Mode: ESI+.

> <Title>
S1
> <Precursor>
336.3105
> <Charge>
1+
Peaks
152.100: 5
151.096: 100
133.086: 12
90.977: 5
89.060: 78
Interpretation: [M+NH4]+ of C18H38O4; probably Triethylene Glycol Monododecyl Ether, CCCCCCCCCCCCOCCOCCOCCO or a near isomer. Retention time: 6.0 min.
Candidates for C18H38O4 [M+NH4]+, with the chance of each: 0.78 Triethylene Glycol Monododecyl Ether, CCCCCCCCCCCCOCCOCCOCCO; 0.05 2-[2-(2-dodecan-2-yloxyethoxy)ethoxy]ethanol, CCCCCCCCCCC(C)OCCOCCOCCO; 0.04 2-[2-(2-dodecan-3-yloxyethoxy)ethoxy]ethanol, CCCCCCCCCC(CC)OCCOCCOCCO; 0.13 other
Assigned peaks: 151.096 = C6H15O4+

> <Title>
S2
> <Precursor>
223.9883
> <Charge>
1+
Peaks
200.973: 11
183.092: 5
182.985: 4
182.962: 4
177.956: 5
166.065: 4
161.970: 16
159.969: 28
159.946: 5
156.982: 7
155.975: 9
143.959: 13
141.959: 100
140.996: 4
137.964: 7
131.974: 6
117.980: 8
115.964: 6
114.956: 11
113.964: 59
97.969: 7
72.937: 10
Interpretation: Likely inorganic or metal-containing ion. Retention time: 6.0 min.

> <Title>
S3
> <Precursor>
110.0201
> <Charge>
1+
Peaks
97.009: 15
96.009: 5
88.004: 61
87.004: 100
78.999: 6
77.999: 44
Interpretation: Likely magnesium adduct ion: MgC2H4N3O+. Retention time: 6.0 min.

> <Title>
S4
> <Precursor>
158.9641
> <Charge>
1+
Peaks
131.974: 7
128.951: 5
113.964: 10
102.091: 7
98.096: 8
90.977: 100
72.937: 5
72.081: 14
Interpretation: Likely inorganic or metal-containing ion. Retention time: 6.0 min.

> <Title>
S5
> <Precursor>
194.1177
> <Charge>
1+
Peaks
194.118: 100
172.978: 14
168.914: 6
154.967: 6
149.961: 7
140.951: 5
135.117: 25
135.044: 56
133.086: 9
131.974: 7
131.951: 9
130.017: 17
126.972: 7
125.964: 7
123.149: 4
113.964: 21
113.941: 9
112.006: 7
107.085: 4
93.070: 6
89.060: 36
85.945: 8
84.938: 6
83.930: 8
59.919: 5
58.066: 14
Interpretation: Likely formula C11H15NO2 ([M+H]+, ion C11H16NO2+). A better scan would help confirm this. Retention time: 6.0 min.
Assigned peaks: 58.066 = C3H8N+; 93.070 = C7H9+; 107.085 = C8H11+; 135.044 = C8H7O2+; 135.117 = C10H15+; 194.118 = C11H16NO2+ (precursor)

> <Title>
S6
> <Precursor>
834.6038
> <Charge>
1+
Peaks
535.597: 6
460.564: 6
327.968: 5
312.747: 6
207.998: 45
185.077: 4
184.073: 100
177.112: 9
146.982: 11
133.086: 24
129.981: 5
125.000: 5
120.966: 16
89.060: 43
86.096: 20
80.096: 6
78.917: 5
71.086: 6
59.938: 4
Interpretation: Probably PC 40:6, C48H84NO8P, as [M+H]+. A better scan would help confirm this. Retention time: 6.0 min.
Assigned peaks: 71.086 = C5H11+; 86.096 = C5H12N+; 125.000 = C2H6O4P+; 184.073 = C5H15NO4P+

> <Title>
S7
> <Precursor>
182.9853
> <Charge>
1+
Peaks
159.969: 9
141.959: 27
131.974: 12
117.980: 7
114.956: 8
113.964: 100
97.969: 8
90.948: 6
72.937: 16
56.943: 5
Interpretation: Likely inorganic or metal-containing ion. Retention time: 6.1 min.

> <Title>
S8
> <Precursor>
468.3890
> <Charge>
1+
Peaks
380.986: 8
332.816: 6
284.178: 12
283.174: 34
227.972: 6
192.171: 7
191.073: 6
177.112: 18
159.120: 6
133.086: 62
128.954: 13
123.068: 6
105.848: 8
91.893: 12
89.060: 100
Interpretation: Likely formula C24H50O7 ([M+NH4]+, ion C24H54NO7+). Class: Organooxygen compounds. Retention time: 6.1 min.
Candidates for C24H50O7 [M+NH4]+, with the chance of each: 0.14 Hexaethylene glycol monododecyl ether, CCCCCCCCCCCCOCCOCCOCCOCCOCCOCCO; 0.10 CCCCCCCCCCC(C)OCCOCCOCCOCCOCCOCCO (in silico); 0.05 CC(C)CC(C)CC(CC(C)C)OCCOCCOCCOCCOCCOCCO; 0.71 other
Assigned peaks: 283.174 = C12H27O7+

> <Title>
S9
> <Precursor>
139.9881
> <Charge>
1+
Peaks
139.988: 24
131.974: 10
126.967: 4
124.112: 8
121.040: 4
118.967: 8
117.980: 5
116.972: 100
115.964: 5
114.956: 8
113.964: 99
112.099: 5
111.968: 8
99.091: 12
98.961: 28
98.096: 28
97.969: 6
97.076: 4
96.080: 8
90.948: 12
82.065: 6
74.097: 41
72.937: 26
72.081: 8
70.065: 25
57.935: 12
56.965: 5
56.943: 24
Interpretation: Likely inorganic or metal-containing ion. A better scan would help confirm this. Retention time: 6.1 min.

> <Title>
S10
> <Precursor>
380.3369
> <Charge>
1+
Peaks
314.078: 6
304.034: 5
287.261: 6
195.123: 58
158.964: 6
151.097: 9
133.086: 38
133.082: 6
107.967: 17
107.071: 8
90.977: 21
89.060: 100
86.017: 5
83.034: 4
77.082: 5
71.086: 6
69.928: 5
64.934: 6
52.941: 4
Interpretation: [M+NH4]+ of C20H42O5; probably 3,6,9,12-Tetraoxatetracosan-1-ol, CCCCCCCCCCCCOCCOCCOCCOCCO or a near isomer. Retention time: 6.1 min.
Candidates for C20H42O5 [M+NH4]+, with the chance of each: 0.35 3,6,9,12-Tetraoxatetracosan-1-ol, CCCCCCCCCCCCOCCOCCOCCOCCO; 0.12 2-[2-[2-(2-dodecan-2-yloxyethoxy)ethoxy]ethoxy]ethanol, CCCCCCCCCCC(C)OCCOCCOCCOCCO; 0.06 2-[2-[2-(2-dodecan-3-yloxyethoxy)ethoxy]ethoxy]ethanol, CCCCCCCCCC(CC)OCCOCCOCCOCCO; 0.47 other
Assigned peaks: 71.086 = C5H11+; 107.071 = C4H11O3+; 151.097 = C6H15O4+; 195.123 = C8H19O5+

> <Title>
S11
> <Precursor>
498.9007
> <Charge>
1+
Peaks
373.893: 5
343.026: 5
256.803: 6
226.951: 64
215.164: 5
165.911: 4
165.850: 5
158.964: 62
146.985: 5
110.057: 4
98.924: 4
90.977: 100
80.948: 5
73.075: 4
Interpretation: Likely salt cluster ion: C7H3O10F6Na6+. Retention time: 6.1 min.

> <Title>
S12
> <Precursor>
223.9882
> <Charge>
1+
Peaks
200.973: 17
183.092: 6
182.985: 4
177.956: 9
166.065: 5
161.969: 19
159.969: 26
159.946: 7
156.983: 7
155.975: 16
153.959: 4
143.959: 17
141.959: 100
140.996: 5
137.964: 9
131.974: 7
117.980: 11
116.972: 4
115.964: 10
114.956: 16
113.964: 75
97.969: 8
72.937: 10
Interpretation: Likely inorganic or metal-containing ion. Retention time: 6.1 min.

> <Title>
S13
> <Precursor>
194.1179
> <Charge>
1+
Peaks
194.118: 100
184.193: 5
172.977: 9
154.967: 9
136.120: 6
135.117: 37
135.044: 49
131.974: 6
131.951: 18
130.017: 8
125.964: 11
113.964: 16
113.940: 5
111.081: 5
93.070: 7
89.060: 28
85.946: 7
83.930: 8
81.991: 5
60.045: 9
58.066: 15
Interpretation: Best ion formula, uncertain: C11H16NO2+. Retention time: 6.2 min.
Candidates, with the chance of each: 0.30 (3-carboxyphenyl)methyl-trimethylazanium, C[N+](C)(C)Cc1cccc(C(=O)O)c1 as [M]+; 0.17 (4-carboxyphenyl)methyl-trimethylazanium, C[N+](C)(C)Cc1ccc(C(=O)O)cc1 as [M]+; 0.07 1,3-Benzodioxolylbutanamine, CCC(N)Cc1ccc2c(c1)OCO2 as [M+H]+; 0.46 other
Assigned peaks: 58.066 = C3H8N+; 60.045 = C2H6NO+; 81.991 = C3NO2+; 93.070 = C7H9+; 111.081 = C7H11O+; 135.044 = C8H7O2+; 135.117 = C10H15+; 194.118 = C11H16NO2+ (precursor)

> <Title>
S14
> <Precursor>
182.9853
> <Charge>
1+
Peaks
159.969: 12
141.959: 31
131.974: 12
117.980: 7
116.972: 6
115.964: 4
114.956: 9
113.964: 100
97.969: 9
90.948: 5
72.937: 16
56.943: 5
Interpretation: Likely inorganic or metal-containing ion. Retention time: 6.2 min.

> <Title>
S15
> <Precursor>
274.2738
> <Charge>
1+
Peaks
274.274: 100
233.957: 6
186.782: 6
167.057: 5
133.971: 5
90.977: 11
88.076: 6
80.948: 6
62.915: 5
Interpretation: Best ion formula, uncertain: C16H36NO2+. Retention time: 6.3 min.

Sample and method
Instrument: Q Exactive
Run details: run type: blank
Title: Mice GI lumen contents
Accession: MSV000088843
